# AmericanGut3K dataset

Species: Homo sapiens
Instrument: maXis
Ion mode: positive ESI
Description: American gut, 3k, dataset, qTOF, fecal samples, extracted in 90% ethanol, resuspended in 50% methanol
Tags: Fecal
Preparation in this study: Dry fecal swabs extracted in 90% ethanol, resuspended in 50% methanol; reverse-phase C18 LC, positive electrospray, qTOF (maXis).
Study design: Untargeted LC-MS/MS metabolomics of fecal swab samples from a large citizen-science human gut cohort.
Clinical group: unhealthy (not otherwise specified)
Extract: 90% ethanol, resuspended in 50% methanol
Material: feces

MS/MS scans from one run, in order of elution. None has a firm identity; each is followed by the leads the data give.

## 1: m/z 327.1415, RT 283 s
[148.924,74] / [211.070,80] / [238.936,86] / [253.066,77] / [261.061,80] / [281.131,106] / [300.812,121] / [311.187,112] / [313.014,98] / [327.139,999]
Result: Tentative composition C14H24NaO7+. This ion alone may not settle the call.

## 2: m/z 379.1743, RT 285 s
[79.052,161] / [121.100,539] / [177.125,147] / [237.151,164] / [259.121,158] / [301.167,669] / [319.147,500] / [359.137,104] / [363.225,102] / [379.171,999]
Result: The ion is C20H27O7+. A better scan would help confirm this.

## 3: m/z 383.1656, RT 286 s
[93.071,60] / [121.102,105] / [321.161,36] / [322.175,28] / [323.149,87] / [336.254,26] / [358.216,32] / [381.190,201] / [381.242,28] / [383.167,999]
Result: Tentative composition C17H28NaO8+. A better scan would help confirm this.

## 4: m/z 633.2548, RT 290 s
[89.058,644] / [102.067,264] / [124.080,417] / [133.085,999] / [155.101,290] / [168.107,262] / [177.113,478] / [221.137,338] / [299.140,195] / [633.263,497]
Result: By mass alone: 89.058 C4H9O2+. Possible markers: 89.058 (polyethylene glycol unit).

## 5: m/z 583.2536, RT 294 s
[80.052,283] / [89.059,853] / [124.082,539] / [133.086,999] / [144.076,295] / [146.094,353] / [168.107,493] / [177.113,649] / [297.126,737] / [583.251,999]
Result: Likely formula C33H34N4O6 ([M+H]+, ion C33H35N4O6+). A better scan would help confirm this.
Peak assignments: 583.251 C33H35N4O6+ precursor | 297.126 C22H17O+ | 144.076 C5H10N3O2+

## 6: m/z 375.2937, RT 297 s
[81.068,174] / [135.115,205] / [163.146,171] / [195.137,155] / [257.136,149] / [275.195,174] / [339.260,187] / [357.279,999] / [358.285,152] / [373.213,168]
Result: Ranked ion formulas (unconfirmed): C21H43O3S+ (33% of fragment height).

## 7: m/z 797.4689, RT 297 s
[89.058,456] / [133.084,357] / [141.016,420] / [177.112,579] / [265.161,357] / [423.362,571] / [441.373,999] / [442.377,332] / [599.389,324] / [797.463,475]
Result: The ion is C42H69O14+. A better scan would help confirm this.

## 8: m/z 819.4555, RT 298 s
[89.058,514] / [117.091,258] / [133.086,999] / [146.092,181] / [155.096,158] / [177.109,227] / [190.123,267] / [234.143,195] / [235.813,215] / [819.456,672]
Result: By mass alone: 117.091 C6H13O2+.

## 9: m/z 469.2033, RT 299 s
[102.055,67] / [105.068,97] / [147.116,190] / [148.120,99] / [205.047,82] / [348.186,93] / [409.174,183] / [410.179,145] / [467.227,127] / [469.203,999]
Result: Tentative composition C21H34NaO10+. A better scan would help confirm this.

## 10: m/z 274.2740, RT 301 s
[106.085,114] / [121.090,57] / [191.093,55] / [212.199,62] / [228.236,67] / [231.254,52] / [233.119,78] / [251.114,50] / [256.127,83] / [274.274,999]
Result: The ion is C16H36NO2+.

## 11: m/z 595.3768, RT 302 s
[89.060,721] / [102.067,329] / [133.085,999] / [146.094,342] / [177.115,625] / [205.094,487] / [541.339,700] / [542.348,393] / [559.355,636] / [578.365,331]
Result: [M+H]+ of C35H50N2O6; probably Trp-CA, CC(CCC(=O)NC(Cc1c[nH]c2ccccc12)C(=O)O)C1CCC2C3C(O)CC4CC(O)CCC4(C)C3CC(O)C12C or a near isomer. Likely class: Steroids and steroid derivatives. A better scan would help confirm this.
Structure candidates for C35H50N2O6 [M+H]+, most likely first: Trp-CA, CC(CCC(=O)NC(Cc1c[nH]c2ccccc12)C(=O)O)C1CCC2C3C(O)CC4CC(O)CCC4(C)C3CC(O)C12C (0.42) | CC(CCC(=O)n1cc(CC(N)C(=O)O)c2ccccc21)C1CCC2C3C(O)CC4CC(O)CCC4(C)C3CC(O)C12C (0.06) | CC(CCC(=O)NCCCN1C(=O)C(=O)c2ccccc21)C1CCC2C3C(O)CC4CC(O)CCC4(C)C3CC(O)C12C (0.04) | CC(CCC(=O)NCCCN1C(=O)c2ccccc2C1=O)C1CCC2C3C(O)CC4CC(O)CCC4(C)C3CC(O)C12C (0.04) | not listed (0.44)
Peak assignments: 541.339 C35H45N2O3+ (3 H2O lost)

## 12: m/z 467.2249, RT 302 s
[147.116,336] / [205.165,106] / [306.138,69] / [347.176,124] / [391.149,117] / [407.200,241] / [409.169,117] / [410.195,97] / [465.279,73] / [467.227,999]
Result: Tentative composition C22H36NaO9+. A better scan would help confirm this.

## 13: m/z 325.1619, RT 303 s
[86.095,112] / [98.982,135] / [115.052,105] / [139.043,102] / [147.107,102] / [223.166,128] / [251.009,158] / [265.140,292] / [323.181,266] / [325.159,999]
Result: Neutral losses: C2H4O2 to 265.140. By mass alone: 86.095 C5H12N+. Possible markers: 86.095 (leucine or isoleucine immonium).

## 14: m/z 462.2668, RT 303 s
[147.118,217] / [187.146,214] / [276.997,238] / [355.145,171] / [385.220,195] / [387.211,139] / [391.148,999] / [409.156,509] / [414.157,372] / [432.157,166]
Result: No annotation.

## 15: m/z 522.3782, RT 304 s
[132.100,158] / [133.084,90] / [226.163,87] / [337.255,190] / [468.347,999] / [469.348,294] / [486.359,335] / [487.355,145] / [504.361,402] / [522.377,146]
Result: [M+H]+ of C30H51NO6; a weak lead is Ile-CA, CCC(C)C(NC(=O)CCC(C)C1CCC2C3C(O)CC4CC(O)CCC4(C)C3CC(O)C12C)C(=O)O or something close to it. Likely class: Steroids and steroid derivatives. A better scan would help confirm this.
Peak assignments: 522.377 C30H52NO6+ precursor | 486.359 C30H48NO4+ (2 H2O lost) | 468.347 C30H46NO3+ (3 H2O lost)

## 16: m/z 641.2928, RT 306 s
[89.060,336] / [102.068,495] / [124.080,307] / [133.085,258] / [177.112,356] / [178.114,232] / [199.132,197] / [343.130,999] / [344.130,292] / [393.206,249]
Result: By mass alone: 89.060 C4H9O2+. Possible markers: 89.060 (polyethylene glycol unit).

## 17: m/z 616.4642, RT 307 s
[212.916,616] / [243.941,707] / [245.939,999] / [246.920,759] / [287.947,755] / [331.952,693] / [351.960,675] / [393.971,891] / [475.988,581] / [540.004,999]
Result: Tentative composition C30H66NO11+. A better scan would help confirm this. Some main peaks are unassigned, so the spectrum may be mixed.

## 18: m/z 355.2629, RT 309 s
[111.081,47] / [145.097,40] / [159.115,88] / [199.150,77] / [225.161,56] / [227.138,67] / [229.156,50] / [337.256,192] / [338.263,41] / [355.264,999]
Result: Tentative composition C24H35O2+. A better scan would help confirm this.

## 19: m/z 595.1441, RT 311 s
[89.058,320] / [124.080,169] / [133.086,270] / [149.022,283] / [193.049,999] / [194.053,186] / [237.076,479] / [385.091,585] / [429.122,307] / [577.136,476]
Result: Tentatively O=C(O)c1ccc(C(=O)OCCOC(=O)c2ccc(C(=O)OCCOC(=O)c3ccc(C(=O)OCCO)cc3)cc2)cc1 (C30H26O13, [M+H]+).
Structure candidates for C30H26O13 [M+H]+, most likely first: O=C(O)c1ccc(C(=O)OCCOC(=O)c2ccc(C(=O)OCCOC(=O)c3ccc(C(=O)OCCO)cc3)cc2)cc1 (0.57) | not listed (0.43)
Peak assignments: 385.091 C20H17O8+ | 237.076 C12H13O5+ | 193.049 C10H9O4+ | 149.022 C8H5O3+ | 89.058 C4H9O2+

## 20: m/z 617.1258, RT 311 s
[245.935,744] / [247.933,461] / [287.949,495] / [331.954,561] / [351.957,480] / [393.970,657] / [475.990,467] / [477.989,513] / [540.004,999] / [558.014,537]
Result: The ion is C30H26NaO13+. This ion alone may not settle the call. Some main peaks are unassigned, so the spectrum may be mixed.

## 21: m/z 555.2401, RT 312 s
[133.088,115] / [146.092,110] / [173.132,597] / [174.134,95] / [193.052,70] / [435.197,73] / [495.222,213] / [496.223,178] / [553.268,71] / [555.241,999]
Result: Tentative composition C25H40NaO12+. A better scan would help confirm this.
Peak assignments: 555.241 C25H40NaO12+ precursor | 496.223 C23H37NaO10+• | 495.222 C25H35O10+ (H5NaO2 lost) | 173.132 C13H17+

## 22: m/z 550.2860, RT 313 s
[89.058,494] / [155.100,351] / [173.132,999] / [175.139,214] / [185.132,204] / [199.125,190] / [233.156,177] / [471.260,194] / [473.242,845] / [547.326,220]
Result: Tentative composition C25H44NO12+.

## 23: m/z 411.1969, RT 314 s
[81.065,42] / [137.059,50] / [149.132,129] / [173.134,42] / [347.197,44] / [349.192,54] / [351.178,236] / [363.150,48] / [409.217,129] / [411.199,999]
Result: The ion is C19H32NaO8+. A better scan would help confirm this.

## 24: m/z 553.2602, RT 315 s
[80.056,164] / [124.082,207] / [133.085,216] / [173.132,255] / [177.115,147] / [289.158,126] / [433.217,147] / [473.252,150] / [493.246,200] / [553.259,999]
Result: By mass alone: 173.132 C13H17+.

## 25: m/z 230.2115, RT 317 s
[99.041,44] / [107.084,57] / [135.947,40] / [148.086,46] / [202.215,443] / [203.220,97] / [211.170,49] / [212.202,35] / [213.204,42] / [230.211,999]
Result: Likely formula C13H27NO2 ([M+H]+, ion C13H28NO2+). A better scan would help confirm this.
Peak assignments: 230.211 C13H28NO2+ precursor | 202.215 C12H28NO+ (CO lost)

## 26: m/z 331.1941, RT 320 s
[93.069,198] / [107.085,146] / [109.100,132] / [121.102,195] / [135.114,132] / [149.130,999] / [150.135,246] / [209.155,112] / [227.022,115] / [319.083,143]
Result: Tentative composition C17H31O4S+. A better scan would help confirm this. Some main peaks are unassigned, so the spectrum may be mixed.

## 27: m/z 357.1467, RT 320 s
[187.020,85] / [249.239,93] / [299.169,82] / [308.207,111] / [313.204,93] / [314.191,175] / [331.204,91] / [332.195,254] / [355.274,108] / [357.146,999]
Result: Unassigned.

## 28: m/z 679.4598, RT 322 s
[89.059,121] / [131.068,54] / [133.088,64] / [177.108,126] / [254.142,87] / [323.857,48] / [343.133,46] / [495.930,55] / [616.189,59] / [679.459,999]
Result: Tentative composition C33H68NaO12+. This ion alone may not settle the call.

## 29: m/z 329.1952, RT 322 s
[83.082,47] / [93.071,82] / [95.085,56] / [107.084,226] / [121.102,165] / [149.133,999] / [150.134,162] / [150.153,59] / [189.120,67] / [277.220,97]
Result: Likely formula C17H28O6 ([M+H]+, ion C17H29O6+). A better scan would help confirm this.
Peak assignments: 149.133 C11H17+ | 121.102 C9H13+ | 95.085 C7H11+

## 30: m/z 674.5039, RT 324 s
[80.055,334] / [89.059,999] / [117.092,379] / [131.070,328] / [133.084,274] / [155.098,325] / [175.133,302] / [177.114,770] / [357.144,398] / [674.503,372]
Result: Tentative composition C33H72NO12+.

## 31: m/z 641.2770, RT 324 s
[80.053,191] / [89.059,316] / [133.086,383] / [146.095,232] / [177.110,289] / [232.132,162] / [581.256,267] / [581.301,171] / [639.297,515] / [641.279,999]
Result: Neutral losses: C2H4O2 to 581.256. By mass alone: 89.059 C4H9O2+. Possible markers: 89.059 (polyethylene glycol unit).

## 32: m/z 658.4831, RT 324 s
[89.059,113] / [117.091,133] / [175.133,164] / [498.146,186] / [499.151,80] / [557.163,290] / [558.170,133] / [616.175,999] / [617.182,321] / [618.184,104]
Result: By mass alone: 89.059 C4H9O2+.

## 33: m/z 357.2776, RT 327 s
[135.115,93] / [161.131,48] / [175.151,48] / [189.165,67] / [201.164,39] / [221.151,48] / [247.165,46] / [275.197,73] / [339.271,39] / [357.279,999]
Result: Tentative composition C24H37O2+. A better scan would help confirm this.

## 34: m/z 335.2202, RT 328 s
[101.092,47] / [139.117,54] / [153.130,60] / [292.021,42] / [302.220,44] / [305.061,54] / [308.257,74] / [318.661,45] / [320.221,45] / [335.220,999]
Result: Tentative composition C20H31O4+. A better scan would help confirm this.
